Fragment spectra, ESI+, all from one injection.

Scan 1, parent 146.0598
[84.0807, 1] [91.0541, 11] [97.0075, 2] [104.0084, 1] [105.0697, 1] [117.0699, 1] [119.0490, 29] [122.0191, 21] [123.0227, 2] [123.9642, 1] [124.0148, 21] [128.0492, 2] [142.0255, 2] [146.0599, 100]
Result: Composition C9H8NO+; not identified further. Observed at 2.6 min.

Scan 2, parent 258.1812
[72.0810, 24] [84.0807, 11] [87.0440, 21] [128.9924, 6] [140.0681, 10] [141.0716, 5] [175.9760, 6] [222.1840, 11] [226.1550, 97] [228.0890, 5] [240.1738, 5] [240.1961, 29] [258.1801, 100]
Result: Tentative composition C12H24N3O3+. This scan alone may not settle the call. (p = 0.69). Observed at 2.6 min.
Peak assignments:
- 258.1801: precursor
- 226.1550: C11H20N3O2+ loss of CH4O
- 87.0440: C4H7O2+
- 84.0807: C5H10N+
- 72.0810: C4H10N+

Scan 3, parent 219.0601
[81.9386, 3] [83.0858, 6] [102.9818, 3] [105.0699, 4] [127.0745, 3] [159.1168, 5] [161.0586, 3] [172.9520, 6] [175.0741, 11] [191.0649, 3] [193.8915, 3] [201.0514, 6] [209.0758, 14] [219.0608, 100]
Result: Precursor loses CO to 191.0649. Fragments with one fitting formula: 105.0699 C8H9+. No confident formula. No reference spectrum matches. Observed at 2.6 min.

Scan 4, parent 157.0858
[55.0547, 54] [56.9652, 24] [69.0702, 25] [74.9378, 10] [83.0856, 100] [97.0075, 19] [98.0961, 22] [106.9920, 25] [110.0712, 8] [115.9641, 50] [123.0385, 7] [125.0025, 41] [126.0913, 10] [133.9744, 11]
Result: Composition C8H13O3+; not identified further. Much of the strong signal is not assigned to this ion. Observed at 2.7 min.

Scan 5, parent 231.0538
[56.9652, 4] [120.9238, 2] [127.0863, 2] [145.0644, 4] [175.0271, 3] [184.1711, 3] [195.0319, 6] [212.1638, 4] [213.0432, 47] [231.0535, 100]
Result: Likely metal adduct ion. (p = 0.95). Observed at 2.7 min.

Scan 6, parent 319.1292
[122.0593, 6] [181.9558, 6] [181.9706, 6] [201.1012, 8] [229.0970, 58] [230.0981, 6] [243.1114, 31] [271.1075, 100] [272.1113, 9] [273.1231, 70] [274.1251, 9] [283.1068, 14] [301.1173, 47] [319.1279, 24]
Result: Likely formula C16H18N2O5 ([M+H]+, ion C16H19N2O5+). (p = 0.80). Observed at 2.7 min.
Peak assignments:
- 319.1279: precursor
- 301.1173: C16H17N2O4+ loss of H2O
- 283.1068: C16H15N2O3+ loss of 2 H2O
- 273.1231: C15H17N2O3+ loss of CH2O2
- 271.1075: C15H15N2O3+ loss of CH4O2
- 229.0970: C13H13N2O2+ loss of C3H6O3
- 201.1012: C12H13N2O+
- 122.0593: C7H8NO+

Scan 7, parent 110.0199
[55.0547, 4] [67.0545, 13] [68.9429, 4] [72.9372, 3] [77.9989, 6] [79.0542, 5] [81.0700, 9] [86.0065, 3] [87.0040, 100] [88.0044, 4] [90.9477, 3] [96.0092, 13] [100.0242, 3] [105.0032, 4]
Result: Probably not a sample metabolite as such: magnesium adduct ion, MgC2H4N3O+. This scan alone may not settle the call. (p = 0.90). Observed at 2.8 min.

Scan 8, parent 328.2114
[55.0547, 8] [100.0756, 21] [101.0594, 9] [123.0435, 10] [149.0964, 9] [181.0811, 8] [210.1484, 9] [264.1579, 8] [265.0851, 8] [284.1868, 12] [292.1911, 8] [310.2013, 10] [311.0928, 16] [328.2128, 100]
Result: Tentative composition C17H30NO5+. (p = 0.84). Observed at 2.8 min.
Peak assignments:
- 328.2128: precursor
- 310.2013: C17H28NO4+ loss of H2O
- 292.1911: C17H26NO3+ loss of 2 H2O
- 210.1484: C12H20NO2+
- 149.0964: C10H13O+
- 123.0435: C7H7O2+
- 101.0594: C5H9O2+
- 100.0756: C5H10NO+
- 55.0547: C4H7+

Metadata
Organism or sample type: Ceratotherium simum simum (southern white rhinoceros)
Acquired on: Q Exactive
Run details: latitude and longitude as deposited: 32.88 N, 117.23 W; method: C18 reverse phase, positive ESI, Q Exactive; setting: zoo; sex: female; material: feces; extract: methanol-water (1:1); health: healthy
Dataset: SD Zoo - Rhino fecal samples 2019
